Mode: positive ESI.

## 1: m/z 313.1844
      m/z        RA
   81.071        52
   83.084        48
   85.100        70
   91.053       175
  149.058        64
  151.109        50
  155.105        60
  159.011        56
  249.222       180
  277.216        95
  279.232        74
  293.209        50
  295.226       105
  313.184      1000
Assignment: Not annotated. Retention 314 s.

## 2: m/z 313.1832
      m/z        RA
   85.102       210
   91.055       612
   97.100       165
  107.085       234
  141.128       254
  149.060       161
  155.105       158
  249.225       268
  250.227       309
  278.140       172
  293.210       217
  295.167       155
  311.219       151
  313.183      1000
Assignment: Low-mass fragments fit 107.085 C8H11+. Retention 313 s.

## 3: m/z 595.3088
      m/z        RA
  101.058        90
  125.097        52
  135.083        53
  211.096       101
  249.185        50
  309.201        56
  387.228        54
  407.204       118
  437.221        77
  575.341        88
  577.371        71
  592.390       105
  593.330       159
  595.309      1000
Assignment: Ion formula probably C30H44N4NaO7+. Another ion of the same compound would help confirm this. Retention 313 s.
